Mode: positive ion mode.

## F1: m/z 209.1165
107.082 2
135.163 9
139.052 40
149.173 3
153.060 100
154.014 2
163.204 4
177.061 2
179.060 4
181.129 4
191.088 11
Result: Best ion formula, uncertain: C12H17O3+. A better scan would help confirm this. Some main peaks are unassigned, so the spectrum may be mixed. Retention time: 699 s.

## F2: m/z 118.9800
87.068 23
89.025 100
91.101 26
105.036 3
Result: Likely inorganic or metal-containing ion. A better scan would help confirm this. Retention time: 699 s.

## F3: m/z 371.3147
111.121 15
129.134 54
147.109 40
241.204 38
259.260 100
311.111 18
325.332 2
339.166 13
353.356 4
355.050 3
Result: Best ion formula, uncertain: C22H43O4+. A better scan would help confirm this. Some main peaks are unassigned, so the spectrum may be mixed. Retention time: 699 s.

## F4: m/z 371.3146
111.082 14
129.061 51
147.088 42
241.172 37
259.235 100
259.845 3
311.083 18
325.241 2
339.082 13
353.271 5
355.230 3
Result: Best ion formula, uncertain: C22H43O4+. A better scan would help confirm this. Some main peaks are unassigned, so the spectrum may be mixed. Retention time: 700 s.

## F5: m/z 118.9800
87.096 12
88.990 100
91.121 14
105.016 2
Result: Likely inorganic or metal-containing ion. A better scan would help confirm this. Retention time: 700 s.

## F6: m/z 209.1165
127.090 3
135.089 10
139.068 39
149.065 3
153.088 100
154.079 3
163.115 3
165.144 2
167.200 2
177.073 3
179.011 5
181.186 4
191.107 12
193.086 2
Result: Best ion formula, uncertain: C12H17O3+. A better scan would help confirm this. Some main peaks are unassigned, so the spectrum may be mixed. Retention time: 700 s.

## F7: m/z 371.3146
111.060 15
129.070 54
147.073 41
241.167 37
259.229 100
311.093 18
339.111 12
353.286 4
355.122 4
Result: Best ion formula, uncertain: C22H43O4+. A better scan would help confirm this. Retention time: 701 s.
Assigned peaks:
- 129.070 = C10H9+
- 259.229 = C15H31O3+

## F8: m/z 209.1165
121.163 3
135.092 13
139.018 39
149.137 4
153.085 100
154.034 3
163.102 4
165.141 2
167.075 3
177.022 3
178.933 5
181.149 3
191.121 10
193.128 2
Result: Ion formula C12H17O3+; adduct and structure open. A better scan would help confirm this. Some main peaks are unassigned, so the spectrum may be mixed. Retention time: 701 s.

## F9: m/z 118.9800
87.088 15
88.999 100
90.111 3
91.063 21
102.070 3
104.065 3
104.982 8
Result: Likely inorganic or metal-containing ion. A better scan would help confirm this. Retention time: 701 s.

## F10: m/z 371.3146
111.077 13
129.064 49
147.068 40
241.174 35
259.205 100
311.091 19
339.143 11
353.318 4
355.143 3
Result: Best ion formula, uncertain: C22H43O4+. A better scan would help confirm this. Some main peaks are unassigned, so the spectrum may be mixed. Retention time: 702 s.

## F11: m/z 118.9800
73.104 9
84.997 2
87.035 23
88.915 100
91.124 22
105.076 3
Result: Likely inorganic or metal-containing ion. A better scan would help confirm this. Retention time: 702 s.

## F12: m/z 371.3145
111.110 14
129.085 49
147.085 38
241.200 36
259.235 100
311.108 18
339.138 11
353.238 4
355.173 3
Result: Best ion formula, uncertain: C22H43O4+. A better scan would help confirm this. Some main peaks are unassigned, so the spectrum may be mixed. Retention time: 703 s.

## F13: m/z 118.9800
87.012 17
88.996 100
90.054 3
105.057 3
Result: Likely inorganic or metal-containing ion. A better scan would help confirm this. Retention time: 703 s.

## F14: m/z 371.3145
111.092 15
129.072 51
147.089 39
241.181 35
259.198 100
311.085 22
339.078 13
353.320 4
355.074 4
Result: Best ion formula, uncertain: C22H43O4+. A better scan would help confirm this. Some main peaks are unassigned, so the spectrum may be mixed. Retention time: 704 s.

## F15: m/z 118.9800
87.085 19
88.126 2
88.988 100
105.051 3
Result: Likely inorganic or metal-containing ion. A better scan would help confirm this. Retention time: 705 s.

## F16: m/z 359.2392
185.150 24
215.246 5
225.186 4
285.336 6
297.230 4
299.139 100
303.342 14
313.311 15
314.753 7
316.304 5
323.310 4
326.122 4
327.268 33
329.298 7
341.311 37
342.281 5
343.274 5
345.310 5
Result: Likely siloxane background ion. A better scan would help confirm this. Retention time: 706 s.

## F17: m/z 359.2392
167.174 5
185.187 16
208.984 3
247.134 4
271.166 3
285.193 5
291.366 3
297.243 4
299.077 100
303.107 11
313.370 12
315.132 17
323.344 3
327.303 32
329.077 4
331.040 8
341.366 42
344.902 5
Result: Likely siloxane background ion. A better scan would help confirm this. Retention time: 707 s.

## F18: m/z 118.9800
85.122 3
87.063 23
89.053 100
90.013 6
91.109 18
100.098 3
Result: Likely inorganic or metal-containing ion. A better scan would help confirm this. Retention time: 707 s.

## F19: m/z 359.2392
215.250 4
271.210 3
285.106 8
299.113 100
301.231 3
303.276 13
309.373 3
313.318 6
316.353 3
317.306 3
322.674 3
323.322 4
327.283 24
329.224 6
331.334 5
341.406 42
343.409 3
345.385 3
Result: Likely siloxane background ion. A better scan would help confirm this. Retention time: 707 s.

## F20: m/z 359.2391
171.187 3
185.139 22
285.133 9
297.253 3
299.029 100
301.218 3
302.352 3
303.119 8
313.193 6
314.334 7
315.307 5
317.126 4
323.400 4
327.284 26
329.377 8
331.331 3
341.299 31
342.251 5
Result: Likely siloxane background ion. A better scan would help confirm this. Retention time: 708 s.

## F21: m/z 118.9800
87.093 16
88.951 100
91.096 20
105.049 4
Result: Likely inorganic or metal-containing ion. A better scan would help confirm this. Retention time: 709 s.

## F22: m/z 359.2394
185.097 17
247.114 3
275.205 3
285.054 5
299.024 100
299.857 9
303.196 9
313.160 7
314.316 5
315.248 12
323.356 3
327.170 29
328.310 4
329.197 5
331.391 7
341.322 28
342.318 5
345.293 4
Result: Likely siloxane background ion. A better scan would help confirm this. Retention time: 709 s.

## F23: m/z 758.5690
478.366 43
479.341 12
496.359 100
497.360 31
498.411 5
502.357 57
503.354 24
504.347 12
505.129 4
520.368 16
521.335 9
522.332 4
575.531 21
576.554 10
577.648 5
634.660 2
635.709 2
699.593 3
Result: Best ion formula, uncertain: C42H81NO8P+. A better scan would help confirm this. Retention time: 710 s.

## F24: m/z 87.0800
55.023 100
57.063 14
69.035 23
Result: Best ion formula, uncertain: C5H11O+. Some main peaks are unassigned, so the spectrum may be mixed. Retention time: 710 s.

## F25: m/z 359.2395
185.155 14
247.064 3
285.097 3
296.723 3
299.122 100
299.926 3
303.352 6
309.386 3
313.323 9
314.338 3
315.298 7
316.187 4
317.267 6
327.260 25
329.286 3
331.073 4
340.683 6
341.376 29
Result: Likely siloxane background ion. A better scan would help confirm this. Retention time: 710 s.

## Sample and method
Species: Homo sapiens
Mass spectrometer: LTQ Orbitrap Velos (Thermo Scientific)
Study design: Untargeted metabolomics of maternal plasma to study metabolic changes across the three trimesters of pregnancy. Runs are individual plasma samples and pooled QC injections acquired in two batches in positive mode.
Sample: material: maternal plasma
Data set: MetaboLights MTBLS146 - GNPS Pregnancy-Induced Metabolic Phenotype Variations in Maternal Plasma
Tags: Homo sapiens
MassIVE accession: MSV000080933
